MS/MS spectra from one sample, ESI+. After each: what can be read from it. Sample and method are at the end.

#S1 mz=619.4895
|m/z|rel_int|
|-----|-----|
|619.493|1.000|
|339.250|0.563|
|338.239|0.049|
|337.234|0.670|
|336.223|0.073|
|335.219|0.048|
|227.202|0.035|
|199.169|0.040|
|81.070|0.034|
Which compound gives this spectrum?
Tentative composition C36H68NaO6+. RT 9.1 min.
Annotated peaks: 81.070: C6H9+ | 199.169: C12H23O2+ | 335.219: C18H32NaO4+ | 337.234: C18H34NaO4+ | 339.250: C18H36NaO4+ | 619.493: precursor

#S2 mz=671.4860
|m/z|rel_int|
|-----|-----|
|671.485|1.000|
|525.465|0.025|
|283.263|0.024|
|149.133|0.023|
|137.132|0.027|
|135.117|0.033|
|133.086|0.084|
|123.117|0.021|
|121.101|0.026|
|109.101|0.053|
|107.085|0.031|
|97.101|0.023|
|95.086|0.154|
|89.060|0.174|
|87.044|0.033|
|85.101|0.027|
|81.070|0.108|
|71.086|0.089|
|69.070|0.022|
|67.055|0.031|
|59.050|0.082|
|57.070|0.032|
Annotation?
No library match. No formula scored well. By mass alone: 149.133 C11H17+, 137.132 C10H17+, 135.117 C10H15+, 123.117 C9H15+, 109.101 C8H13+, 107.085 C8H11+, 97.101 C7H13+, 95.086 C7H11+, 89.060 C4H9O2+, 87.044 C4H7O2+, 85.101 C6H13+, 81.070 C6H9+, 71.086 C5H11+, 69.070 C5H9+, 67.055 C5H7+, 59.050 C3H7O+, 57.070 C4H9+. Commonly read as 89.060 (polyethylene glycol unit), though other structures fit. RT 8.6 min.

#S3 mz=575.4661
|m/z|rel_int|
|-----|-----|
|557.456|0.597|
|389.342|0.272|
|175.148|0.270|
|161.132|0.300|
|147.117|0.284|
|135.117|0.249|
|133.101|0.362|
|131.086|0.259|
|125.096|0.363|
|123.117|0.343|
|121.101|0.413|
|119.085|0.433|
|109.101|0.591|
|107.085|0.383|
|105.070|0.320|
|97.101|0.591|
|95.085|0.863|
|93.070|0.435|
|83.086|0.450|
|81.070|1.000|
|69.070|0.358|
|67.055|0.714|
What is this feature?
Tentative composition C36H63O5+. Likely class: Glycerolipids. RT 9.0 min.
Annotated peaks: 67.055: C5H7+ | 69.070: C5H9+ | 81.070: C6H9+ | 83.086: C6H11+ | 93.070: C7H9+ | 95.085: C7H11+ | 97.101: C7H13+ | 105.070: C8H9+ | 107.085: C8H11+ | 109.101: C8H13+ | 119.085: C9H11+ | 123.117: C9H15+ | 125.096: C8H13O+ | 131.086: C10H11+ | 135.117: C10H15+ | 147.117: C11H15+ | 161.132: C12H17+ | 175.148: C13H19+ | 389.342: C26H45O2+ loss of C10H18O3 | 557.456: C36H61O4+ loss of H2O

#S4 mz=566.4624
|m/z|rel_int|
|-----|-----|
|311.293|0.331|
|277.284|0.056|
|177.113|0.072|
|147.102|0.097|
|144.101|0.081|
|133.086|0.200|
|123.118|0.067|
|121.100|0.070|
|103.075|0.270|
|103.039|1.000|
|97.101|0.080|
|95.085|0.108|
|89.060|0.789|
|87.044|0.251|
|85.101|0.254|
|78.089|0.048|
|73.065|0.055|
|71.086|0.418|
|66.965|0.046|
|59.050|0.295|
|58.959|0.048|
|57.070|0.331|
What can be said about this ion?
C30H64NO8+; most likely C30H60O8 as [M+NH4]+. No structure assigned. RT 8.8 min.
Annotated peaks: 57.070: C4H9+ | 59.050: C3H7O+ | 71.086: C5H11+ | 73.065: C4H9O+ | 85.101: C6H13+ | 87.044: C4H7O2+ | 95.085: C7H11+ | 97.101: C7H13+ | 103.039: C4H7O3+ | 103.075: C5H11O2+ | 123.118: C9H15+ | 147.102: C7H15O3+
Ranked candidates for C30H60O8 [M+NH4]+: CCCCCCCCCCCCCCCCCCOCCOCCOCCOCCOCCOCC(=O)O, p=0.44 | CC(C)CCCCCCCCCCCCCCCOCCOCCOCCOCCOCCOCC(=O)O, p=0.09 | none of these, p=0.47

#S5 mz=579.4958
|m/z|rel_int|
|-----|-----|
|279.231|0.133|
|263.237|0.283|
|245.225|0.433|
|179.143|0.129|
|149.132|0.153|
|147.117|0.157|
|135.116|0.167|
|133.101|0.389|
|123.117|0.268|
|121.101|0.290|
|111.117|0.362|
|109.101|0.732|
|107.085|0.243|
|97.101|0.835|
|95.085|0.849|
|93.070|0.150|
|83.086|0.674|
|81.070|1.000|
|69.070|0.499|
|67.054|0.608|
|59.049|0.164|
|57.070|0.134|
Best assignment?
Tentative composition C36H67O5+. This ion alone may not settle the call. RT 9.4 min.
Annotated peaks: 57.070: C4H9+ | 59.049: C3H7O+ | 67.054: C5H7+ | 69.070: C5H9+ | 81.070: C6H9+ | 83.086: C6H11+ | 93.070: C7H9+ | 95.085: C7H11+ | 97.101: C7H13+ | 107.085: C8H11+ | 109.101: C8H13+ | 111.117: C8H15+ | 123.117: C9H15+ | 135.116: C10H15+ | 147.117: C11H15+ | 149.132: C11H17+ | 179.143: C12H19O+ | 245.225: C18H29+ | 263.237: C18H31O+ | 279.231: C18H31O2+

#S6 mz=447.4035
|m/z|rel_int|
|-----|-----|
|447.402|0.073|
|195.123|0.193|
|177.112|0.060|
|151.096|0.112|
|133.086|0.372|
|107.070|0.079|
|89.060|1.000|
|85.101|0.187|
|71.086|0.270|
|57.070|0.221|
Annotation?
[M+H]+ of C26H54O5; a weak lead is 2-[2-[2-(2-octadecoxyethoxy)ethoxy]ethoxy]ethanol, CCCCCCCCCCCCCCCCCCOCCOCCOCCOCCO or something close to it. Likely class: Organooxygen compounds. RT 9.0 min.
Annotated peaks: 57.070: C4H9+ | 71.086: C5H11+ | 85.101: C6H13+ | 107.070: C4H11O3+ | 151.096: C6H15O4+ | 195.123: C8H19O5+ | 447.402: precursor
Ranked candidates for C26H54O5 [M+H]+: 2-[2-[2-(2-octadecoxyethoxy)ethoxy]ethoxy]ethanol, CCCCCCCCCCCCCCCCCCOCCOCCOCCOCCO, p=0.53 | none of these, p=0.47

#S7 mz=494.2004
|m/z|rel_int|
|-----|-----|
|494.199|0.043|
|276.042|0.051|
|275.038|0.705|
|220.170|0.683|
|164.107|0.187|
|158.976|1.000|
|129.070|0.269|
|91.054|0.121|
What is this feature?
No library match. No formula scored well. By mass alone: 164.107 C10H14NO+, 129.070 C10H9+, 91.054 C7H7+. RT 9.1 min.

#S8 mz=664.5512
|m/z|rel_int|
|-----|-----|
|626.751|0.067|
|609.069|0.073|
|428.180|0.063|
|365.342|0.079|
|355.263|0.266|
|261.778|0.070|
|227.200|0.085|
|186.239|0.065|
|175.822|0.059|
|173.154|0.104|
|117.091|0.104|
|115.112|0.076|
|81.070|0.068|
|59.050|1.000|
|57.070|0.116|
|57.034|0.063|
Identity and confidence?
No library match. Candidate ion formulas, none certain: C40H74NO6+ (score 0.78, explains 71%). Assuming C40H74NO6+: peaks explained: 365.342 C24H45O2+, 355.263 C24H35O2+, 227.200 C14H27O2+, 173.154 C10H21O2+, 117.091 C6H13O2+, 115.112 C7H15O+, 81.070 C6H9+, 59.050 C3H7O+, 57.070 C4H9+, 57.034 C3H5O+. RT 9.3 min.

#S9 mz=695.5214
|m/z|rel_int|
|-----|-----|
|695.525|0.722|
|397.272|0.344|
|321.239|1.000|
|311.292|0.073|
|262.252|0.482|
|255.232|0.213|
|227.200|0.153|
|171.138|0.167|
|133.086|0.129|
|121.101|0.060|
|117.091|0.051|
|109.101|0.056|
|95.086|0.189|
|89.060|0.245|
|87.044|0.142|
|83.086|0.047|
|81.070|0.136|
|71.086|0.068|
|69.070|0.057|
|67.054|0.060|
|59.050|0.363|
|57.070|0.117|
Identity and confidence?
Tentative composition C42H72NaO6+. A better scan would help confirm this. RT 9.0 min.
Annotated peaks: 57.070: C4H9+ | 59.050: C3H7O+ | 67.054: C5H7+ | 69.070: C5H9+ | 71.086: C5H11+ | 81.070: C6H9+ | 83.086: C6H11+ | 87.044: C4H7O2+ | 95.086: C7H11+ | 109.101: C8H13+ | 117.091: C6H13O2+ | 171.138: C10H19O2+ | 227.200: C14H27O2+ | 255.232: C16H31O2+ | 321.239: C18H34NaO3+ | 695.525: precursor

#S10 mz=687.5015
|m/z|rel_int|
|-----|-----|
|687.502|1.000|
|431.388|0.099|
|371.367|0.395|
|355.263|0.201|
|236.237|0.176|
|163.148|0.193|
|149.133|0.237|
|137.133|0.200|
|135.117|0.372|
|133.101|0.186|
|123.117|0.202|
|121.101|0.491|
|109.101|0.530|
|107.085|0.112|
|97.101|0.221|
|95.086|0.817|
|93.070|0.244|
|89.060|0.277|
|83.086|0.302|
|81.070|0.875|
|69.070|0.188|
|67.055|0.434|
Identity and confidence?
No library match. Candidate ion formulas, none certain: C38H71O10+ (score 0.52, explains 96%). If right, neutral C38H70O10, [M+H]+. Assuming C38H71O10+: assigned ions: 431.388 C29H51O2+, 371.367 C27H47+, 355.263 C24H35O2+, 163.148 C12H19+, 149.133 C11H17+, 137.133 C10H17+, 135.117 C10H15+, 123.117 C9H15+, 109.101 C8H13+, 107.085 C8H11+, 97.101 C7H13+, 95.086 C7H11+, 93.070 C7H9+, 83.086 C6H11+, 81.070 C6H9+, 69.070 C5H9+, 67.055 C5H7+. RT 8.8 min.

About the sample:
Organism or sample type: Homo sapiens
MS platform: Q Exactive
Study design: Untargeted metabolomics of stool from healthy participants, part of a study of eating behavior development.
Material: stool
Method: C18 RP-UHPLC, Q Exactive, positive mode
Extract: ethanol-water (9:1)
Clinical group: healthy
Project: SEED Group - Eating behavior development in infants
Tags: Metabolomics
MassIVE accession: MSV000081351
